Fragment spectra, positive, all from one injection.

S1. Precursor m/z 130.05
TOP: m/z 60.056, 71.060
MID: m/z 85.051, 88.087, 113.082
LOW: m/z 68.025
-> Small ions: 68.025 C2H2N3+. Observed at 717 s.

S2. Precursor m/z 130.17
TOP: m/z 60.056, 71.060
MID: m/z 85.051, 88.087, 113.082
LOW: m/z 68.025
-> Not annotated. Observed at 718 s.

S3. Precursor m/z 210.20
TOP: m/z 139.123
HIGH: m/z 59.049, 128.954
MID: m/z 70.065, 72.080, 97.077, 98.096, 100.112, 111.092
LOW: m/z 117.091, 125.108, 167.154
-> Not annotated. Observed at 720 s.

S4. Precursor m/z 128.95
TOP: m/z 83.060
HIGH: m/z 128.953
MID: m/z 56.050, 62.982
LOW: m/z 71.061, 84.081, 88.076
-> Unassigned. Observed at 721 s.

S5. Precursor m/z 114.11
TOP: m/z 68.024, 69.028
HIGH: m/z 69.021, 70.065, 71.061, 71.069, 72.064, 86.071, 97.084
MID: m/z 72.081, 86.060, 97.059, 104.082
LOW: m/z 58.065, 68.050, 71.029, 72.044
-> No confident match or formula. Observed at 721 s.

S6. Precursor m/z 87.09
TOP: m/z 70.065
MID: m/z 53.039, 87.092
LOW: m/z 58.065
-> Small ions: 70.065 C4H8N+. Often a marker: 70.065 (proline immonium); isomers are possible. Observed at 721 s.

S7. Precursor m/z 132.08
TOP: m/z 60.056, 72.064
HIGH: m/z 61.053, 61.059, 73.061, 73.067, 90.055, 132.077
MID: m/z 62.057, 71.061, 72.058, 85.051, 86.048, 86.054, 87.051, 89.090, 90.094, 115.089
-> No annotation. Observed at 722 s.

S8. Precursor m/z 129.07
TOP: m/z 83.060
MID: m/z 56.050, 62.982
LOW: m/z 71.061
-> No confident match or formula. Observed at 722 s.

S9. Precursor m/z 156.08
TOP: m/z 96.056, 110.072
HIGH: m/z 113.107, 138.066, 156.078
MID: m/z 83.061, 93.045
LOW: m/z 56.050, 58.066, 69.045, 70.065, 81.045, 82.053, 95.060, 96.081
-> Small ions: 56.050 C3H6N+. Observed at 723 s.

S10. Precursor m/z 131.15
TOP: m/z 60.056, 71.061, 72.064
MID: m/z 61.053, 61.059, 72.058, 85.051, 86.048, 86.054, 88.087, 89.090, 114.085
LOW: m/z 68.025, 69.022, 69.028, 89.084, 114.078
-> No confident match or formula. Observed at 723 s.

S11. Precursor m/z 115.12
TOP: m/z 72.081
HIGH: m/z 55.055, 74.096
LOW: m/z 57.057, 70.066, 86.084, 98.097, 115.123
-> Unknown. Observed at 724 s.

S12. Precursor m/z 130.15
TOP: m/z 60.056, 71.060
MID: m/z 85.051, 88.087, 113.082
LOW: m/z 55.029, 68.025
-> Unassigned. Observed at 726 s.

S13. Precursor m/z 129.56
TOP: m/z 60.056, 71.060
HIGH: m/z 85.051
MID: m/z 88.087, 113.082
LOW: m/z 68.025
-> Unknown. Observed at 728 s.

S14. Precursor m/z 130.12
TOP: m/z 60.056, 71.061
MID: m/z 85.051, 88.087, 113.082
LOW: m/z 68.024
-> Small ions: 88.087 C3H10N3+, 71.061 C3H7N2+. Observed at 730 s.

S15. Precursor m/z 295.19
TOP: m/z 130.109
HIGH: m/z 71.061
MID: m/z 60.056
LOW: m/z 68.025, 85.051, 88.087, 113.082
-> Small ions: 88.087 C3H10N3+, 71.061 C3H7N2+. Observed at 731 s.

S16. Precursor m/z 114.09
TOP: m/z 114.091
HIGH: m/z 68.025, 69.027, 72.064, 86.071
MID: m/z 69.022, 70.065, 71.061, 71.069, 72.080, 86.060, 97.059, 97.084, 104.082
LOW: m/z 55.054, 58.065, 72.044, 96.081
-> Small ions: 96.081 C6H10N+, 86.071 C3H8N3+, 86.060 C4H8NO+, 72.080 C4H10N+, 72.044 C3H6NO+, 71.061 C3H7N2+, 70.065 C4H8N+, 58.065 C3H8N+, 55.054 C4H7+. Often a marker: 70.065 (proline immonium); isomers are possible. Observed at 731 s.

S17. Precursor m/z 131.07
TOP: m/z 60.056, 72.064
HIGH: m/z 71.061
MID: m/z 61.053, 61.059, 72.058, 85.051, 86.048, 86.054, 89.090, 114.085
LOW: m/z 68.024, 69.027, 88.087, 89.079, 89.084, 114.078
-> Small ions: 71.061 C3H7N2+. Observed at 732 s.

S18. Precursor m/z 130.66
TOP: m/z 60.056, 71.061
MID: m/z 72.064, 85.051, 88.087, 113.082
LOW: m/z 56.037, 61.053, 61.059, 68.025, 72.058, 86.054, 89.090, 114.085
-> Not annotated. Observed at 732 s.

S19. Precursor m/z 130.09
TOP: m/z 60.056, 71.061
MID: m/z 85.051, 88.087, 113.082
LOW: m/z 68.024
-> Unknown. Observed at 733 s.

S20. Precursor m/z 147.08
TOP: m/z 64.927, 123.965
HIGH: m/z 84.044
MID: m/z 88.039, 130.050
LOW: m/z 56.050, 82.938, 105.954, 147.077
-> Unknown. Observed at 733 s.

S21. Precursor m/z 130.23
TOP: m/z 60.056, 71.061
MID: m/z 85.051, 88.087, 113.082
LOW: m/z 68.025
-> Unknown. Observed at 733 s.

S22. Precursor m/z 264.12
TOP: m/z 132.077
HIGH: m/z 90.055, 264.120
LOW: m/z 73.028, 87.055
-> Small ions: 90.055 C3H8NO2+. Observed at 733 s.

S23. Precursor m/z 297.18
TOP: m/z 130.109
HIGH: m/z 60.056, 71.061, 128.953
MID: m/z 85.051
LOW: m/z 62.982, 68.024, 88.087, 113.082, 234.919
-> Small ions: 88.087 C3H10N3+, 71.061 C3H7N2+. Observed at 734 s.

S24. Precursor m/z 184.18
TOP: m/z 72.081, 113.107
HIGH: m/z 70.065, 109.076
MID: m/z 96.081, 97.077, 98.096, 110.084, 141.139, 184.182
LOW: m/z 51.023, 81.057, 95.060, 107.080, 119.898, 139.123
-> Small ions: 141.139 C8H17N2+, 113.107 C6H13N2+, 98.096 C6H12N+, 97.077 C5H9N2+, 96.081 C6H10N+, 72.081 C4H10N+, 70.065 C4H8N+. Often a marker: 70.065 (proline immonium); isomers are possible. Observed at 735 s.

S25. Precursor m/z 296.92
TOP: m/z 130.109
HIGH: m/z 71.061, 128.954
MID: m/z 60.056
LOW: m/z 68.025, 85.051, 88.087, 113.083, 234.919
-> Small ions: 88.087 C3H10N3+, 71.061 C3H7N2+. Observed at 735 s.

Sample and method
Species: Homo sapiens
Acquired on: Q Exactive
Preparation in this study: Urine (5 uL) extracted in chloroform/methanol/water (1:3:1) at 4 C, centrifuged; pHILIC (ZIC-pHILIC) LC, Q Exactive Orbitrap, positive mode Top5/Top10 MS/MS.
Method: pHILIC, Q Exactive, positive mode MS/MS
Clinical group: resistant hypertension patients
Material: urine
Smoking: NonSmoker
Extract: chloroform/methanol/water (1:3:1)
Study: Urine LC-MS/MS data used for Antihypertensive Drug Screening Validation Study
